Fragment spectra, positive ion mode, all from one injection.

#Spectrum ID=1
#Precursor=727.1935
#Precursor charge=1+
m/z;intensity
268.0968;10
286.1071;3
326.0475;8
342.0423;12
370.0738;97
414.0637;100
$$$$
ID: Formula candidates: C29H35N4O18+ 0.09. Observed at 5.5 min.

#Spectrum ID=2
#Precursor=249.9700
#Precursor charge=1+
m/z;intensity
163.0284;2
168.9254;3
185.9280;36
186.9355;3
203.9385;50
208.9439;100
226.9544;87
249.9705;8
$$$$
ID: Likely inorganic or metal-containing ion. Observed at 5.6 min.

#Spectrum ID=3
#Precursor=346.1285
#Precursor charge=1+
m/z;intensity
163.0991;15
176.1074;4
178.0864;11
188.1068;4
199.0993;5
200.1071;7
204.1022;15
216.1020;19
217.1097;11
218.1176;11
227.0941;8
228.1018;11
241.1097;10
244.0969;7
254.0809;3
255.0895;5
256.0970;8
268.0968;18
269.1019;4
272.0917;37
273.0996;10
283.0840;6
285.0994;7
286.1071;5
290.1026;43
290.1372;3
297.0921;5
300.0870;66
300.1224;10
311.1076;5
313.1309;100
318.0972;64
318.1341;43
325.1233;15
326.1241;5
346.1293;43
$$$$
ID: Tentative composition C18H20NO6+. Observed at 5.5 min.
Assigned peaks: 163.0991: C10H13NO+•; 176.1074: C11H14NO+; 178.0864: C10H12NO2+; 200.1071: C13H14NO+; 204.1022: C12H14NO2+; 216.1020: C13H14NO2+; 217.1097: C13H15NO2+•; 218.1176: C13H16NO2+; 228.1018: C14H14NO2+; 244.0969: C14H14NO3+; 256.0970: C15H14NO3+; 268.0968: C16H14NO3+; 272.0917: C15H14NO4+; 273.0996: C15H15NO4+•; 290.1026: C15H16NO5+; 300.0870: C16H14NO5+; 318.0972: C16H16NO6+; 318.1341: C17H20NO5+; 346.1293: C18H20NO6+ precursor

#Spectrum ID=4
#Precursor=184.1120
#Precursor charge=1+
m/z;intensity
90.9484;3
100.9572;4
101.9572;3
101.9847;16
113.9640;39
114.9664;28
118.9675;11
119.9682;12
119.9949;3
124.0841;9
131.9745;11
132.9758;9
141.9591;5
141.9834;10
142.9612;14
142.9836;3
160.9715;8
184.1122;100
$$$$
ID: Tentative composition C13H14N+. Possibly formed in the source. Some main peaks are unassigned, so the spectrum may be mixed. Observed at 5.5 min.

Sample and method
MS platform: Q Exactive
Run details: run type: pooled QC; method: C18 reverse phase, ESI positive, Q Exactive, microflow
Study: 09182020 Mouse diet study microflow
Repository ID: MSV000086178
